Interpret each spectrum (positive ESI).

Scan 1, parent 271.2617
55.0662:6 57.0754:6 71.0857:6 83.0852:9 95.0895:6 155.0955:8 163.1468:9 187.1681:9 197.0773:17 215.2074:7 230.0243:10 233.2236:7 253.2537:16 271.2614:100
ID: The ion is C17H35O2+. A better scan would help confirm this. tR 3.2 min.

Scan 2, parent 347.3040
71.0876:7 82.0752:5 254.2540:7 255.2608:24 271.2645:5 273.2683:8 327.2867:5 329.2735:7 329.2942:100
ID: Mass differences fit H2O to 329.2942. Ranked ion formulas (unconfirmed): C22H39N2O+ 0.85. Top candidate: [M+H]+ of C22H38N2O. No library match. tR 3.2 min.

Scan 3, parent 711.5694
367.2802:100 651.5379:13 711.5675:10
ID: Tentatively the lipid MG 17:0 (C20H40O4, [2M+Na]+). Another ion of the same compound would help confirm this. tR 3.2 min.
Peak formulas, by exact mass: 367.2802 = C20H40NaO4+ | 711.5675 = precursor

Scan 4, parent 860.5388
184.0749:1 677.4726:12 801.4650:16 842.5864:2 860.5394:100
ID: Likely the lipid PC 38:6;O2 (C46H80NO10P, [M+Na]+). tR 3.3 min.
Peak formulas, by exact mass: 184.0749 = C12H10NO+ | 801.4650 = C43H71NaO10P+ (loss of C3H9N) | 860.5394 = precursor

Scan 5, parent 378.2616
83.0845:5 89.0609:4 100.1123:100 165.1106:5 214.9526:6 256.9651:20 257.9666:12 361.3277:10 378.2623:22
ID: Ion C22H36NO4+, likely [M+H]+ of C22H35NO4; structure open. A better scan would help confirm this. tR 3.4 min.
Peak formulas, by exact mass: 83.0845 = C6H11+ | 100.1123 = C6H14N+ | 165.1106 = C7H17O4+ | 378.2623 = precursor
Chance of each structure for C22H35NO4 [M+H]+: CCCCCCCCOC(=O)c1ccccc1C(=O)OCCN(CC)CC 12% | none of these 88%

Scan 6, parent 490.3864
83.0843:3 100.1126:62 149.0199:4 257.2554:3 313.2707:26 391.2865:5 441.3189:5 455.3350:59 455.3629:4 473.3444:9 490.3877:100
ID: Ion C30H52NO4+, likely [M+H]+ of C30H51NO4; structure open. tR 3.4 min.
Peak formulas, by exact mass: 83.0843 = C6H11+ | 100.1126 = C6H14N+ | 313.2707 = C19H37O3+ | 490.3877 = precursor

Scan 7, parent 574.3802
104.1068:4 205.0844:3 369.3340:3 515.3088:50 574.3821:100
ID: Ion C28H58NNaO7P+, likely [M+Na]+ of C28H58NO7P; structure open. Class: Glycerophospholipids. tR 3.4 min.
Peak formulas, by exact mass: 104.1068 = C5H14NO+ | 205.0844 = C12H13O3+ | 369.3340 = C23H45O3+ | 515.3088 = C25H49NaO7P+ (loss of C3H9N) | 574.3821 = precursor

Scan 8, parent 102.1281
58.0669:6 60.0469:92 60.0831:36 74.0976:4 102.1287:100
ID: Ion formula probably C6H16N+. tR 3.4 min.

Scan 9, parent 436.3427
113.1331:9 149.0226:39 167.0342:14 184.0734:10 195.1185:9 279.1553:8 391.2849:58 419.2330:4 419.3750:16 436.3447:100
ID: Mass differences fit C2H7N to 391.2849. Fragments with one fitting formula: 113.1331 C8H17+. No formula scored well. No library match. tR 3.4 min.

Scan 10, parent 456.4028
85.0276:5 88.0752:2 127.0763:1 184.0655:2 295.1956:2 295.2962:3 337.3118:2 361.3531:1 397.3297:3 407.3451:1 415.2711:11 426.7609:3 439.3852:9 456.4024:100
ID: Mass differences fit C3H9N to 397.3297. Fragments with one fitting formula: 88.0752 C4H10NO+, 85.0276 C4H5O2+. No formula scored well. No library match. tR 3.4 min.

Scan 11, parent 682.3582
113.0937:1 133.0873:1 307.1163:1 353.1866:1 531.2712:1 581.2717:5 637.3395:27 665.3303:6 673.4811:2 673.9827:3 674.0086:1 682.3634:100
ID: Mass differences fit NH3 to 665.3303. No formula scored well. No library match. tR 3.5 min.

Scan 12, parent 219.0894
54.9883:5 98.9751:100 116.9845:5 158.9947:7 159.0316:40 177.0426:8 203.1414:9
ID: Reads as metal adduct ion. tR 3.5 min.

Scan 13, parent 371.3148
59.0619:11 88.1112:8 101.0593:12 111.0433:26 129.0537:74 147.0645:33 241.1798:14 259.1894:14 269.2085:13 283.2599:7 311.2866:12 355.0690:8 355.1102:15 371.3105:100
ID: Fragments with one fitting formula: 88.1112 C5H14N+. No formula scored well. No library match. tR 3.5 min.

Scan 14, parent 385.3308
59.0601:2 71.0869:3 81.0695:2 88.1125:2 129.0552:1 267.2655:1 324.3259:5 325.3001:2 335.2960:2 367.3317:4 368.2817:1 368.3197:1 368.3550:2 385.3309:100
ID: Fragments with one fitting formula: 129.0552 C6H9O3+, 88.1125 C5H14N+, 81.0695 C6H9+, 59.0601 C2H7N2+. No formula scored well. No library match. tR 3.5 min.

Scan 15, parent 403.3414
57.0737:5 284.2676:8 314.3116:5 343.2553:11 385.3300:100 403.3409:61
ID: Ion formula probably C23H47O5+. A better scan would help confirm this. tR 3.5 min.
Peak formulas, by exact mass: 385.3300 = C23H45O4+ (loss of H2O) | 403.3409 = precursor
Chance of each structure for C23H46O5 [M+H]+: [3-hydroxy-2,2-bis(hydroxymethyl)propyl] octadecanoate, CCCCCCCCCCCCCCCCCC(=O)OCC(CO)(CO)CO 8% | [2-hydroxy-3-(2-hydroxyethoxy)propyl] octadecanoate, CCCCCCCCCCCCCCCCCC(=O)OCC(O)COCCO 6% | none of these 86%

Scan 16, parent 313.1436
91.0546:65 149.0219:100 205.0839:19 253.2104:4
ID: [M+H]+ of C19H20O4; probably Benzyl butyl phthalate, CCCCOC(=O)c1ccccc1C(=O)OCc1ccccc1 or a near isomer. Class: Benzene and substituted derivatives. tR 3.6 min.
Peak formulas, by exact mass: 91.0546 = C7H7+ | 149.0219 = C8H5O3+ | 205.0839 = C12H13O3+
Chance of each structure for C19H20O4 [M+H]+: Benzyl butyl phthalate, CCCCOC(=O)c1ccccc1C(=O)OCc1ccccc1 90% | none of these 10%

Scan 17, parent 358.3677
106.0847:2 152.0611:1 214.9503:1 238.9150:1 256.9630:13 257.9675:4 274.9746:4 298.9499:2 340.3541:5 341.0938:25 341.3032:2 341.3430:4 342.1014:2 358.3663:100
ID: Ion formula probably C22H48NO2+. tR 3.6 min.

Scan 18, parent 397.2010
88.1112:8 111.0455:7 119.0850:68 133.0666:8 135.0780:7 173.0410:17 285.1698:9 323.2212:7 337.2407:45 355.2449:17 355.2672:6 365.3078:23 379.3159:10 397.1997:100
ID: Fragments with one fitting formula: 119.0850 C9H11+, 88.1112 C5H14N+. No formula scored well. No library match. tR 3.6 min.

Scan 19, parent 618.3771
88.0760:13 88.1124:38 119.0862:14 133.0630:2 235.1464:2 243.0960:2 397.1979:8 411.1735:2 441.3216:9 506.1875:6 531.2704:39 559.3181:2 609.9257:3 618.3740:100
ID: Fragments with one fitting formula: 119.0862 C9H11+, 88.1124 C5H14N+, 88.0760 C4H10NO+. No formula scored well. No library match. tR 3.6 min.

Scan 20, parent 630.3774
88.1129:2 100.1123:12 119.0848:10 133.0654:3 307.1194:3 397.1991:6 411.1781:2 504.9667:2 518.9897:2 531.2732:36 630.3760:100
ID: Fragments with one fitting formula: 119.0848 C9H11+, 100.1123 C6H14N+. Ranked ion formulas (unconfirmed): C39H52NO6+ 0.19; C32H57NO9P+ 0.19. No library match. tR 3.6 min.

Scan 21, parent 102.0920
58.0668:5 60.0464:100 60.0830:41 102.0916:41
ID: Ion formula probably C5H12NO+. tR 3.6 min.

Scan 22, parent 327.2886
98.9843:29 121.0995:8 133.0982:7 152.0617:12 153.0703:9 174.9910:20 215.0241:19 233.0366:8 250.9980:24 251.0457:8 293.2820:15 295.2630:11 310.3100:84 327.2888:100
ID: Ion formula probably C20H39O3+. The call may need more than this one scan. tR 3.6 min.

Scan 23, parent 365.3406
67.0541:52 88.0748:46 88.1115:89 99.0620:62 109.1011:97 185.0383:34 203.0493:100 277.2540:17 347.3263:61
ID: Ion formula probably C24H45O2+. Another ion of the same compound would help confirm this. tR 3.7 min.

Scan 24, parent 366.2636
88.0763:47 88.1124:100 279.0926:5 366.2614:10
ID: Ion formula probably C21H36NO4+. tR 3.7 min.
Peak formulas, by exact mass: 88.0763 = C4H10NO+ | 88.1124 = C5H14N+ | 366.2614 = precursor

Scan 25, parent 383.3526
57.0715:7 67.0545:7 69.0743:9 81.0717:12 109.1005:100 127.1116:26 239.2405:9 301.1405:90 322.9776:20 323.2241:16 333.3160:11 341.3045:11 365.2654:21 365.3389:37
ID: Ion formula probably C24H47O3+. tR 3.7 min.
Peak formulas, by exact mass: 67.0545 = C5H7+ | 109.1005 = C8H13+ | 127.1116 = C8H15O+ | 333.3160 = C23H41O+ (loss of CH6O2) | 341.3045 = C21H41O3+ (loss of C3H6) | 365.3389 = C24H45O2+ (loss of H2O)
Chance of each structure for C24H46O3 [M+H]+: CCC=CCC(O)CCOC(=O)CCCCCCCCCCCCCCC (in silico) 4% | 4-(oxolan-2-yl)butan-2-yl hexadecanoate, CCCCCCCCCCCCCCCC(=O)OC(C)CCC1CCCO1 4% | CCCCCCCCCCCCCCCC(=O)OC1CCC(C)OC1(C)C (in silico) 3% | none of these 89%

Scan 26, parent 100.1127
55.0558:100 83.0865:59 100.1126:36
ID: The ion is C6H14N+. Much of the strong signal is not assigned to this ion. tR 3.7 min.

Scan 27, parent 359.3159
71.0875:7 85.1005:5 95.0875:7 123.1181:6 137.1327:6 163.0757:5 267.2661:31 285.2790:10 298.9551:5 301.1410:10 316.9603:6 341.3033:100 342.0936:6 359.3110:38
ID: Likely the lipid MG 18:0 (C21H42O4, [M+H]+). tR 3.7 min.
Peak formulas, by exact mass: 85.1005 = C6H13+ | 137.1327 = C10H17+ | 267.2661 = C18H35O+ (loss of C3H8O3) | 285.2790 = C18H37O2+ (loss of C3H6O2) | 341.3033 = C21H41O3+ (loss of H2O) | 359.3110 = precursor

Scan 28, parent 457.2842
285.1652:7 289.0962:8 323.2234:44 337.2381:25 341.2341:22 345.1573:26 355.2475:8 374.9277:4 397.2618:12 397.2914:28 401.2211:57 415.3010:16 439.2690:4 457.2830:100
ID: Mass differences fit C4H8 to 401.2211, C2H4O2 to 397.2618. No formula scored well. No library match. tR 3.8 min.

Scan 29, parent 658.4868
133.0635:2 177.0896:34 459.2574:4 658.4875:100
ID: Ranked ion formulas (unconfirmed): C36H68NO9+ 0.24. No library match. tR 3.8 min.

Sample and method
Organism or sample type: Ovis aries
Run details: material: plasma; dose: medium; treatment: gestational BPA
Project: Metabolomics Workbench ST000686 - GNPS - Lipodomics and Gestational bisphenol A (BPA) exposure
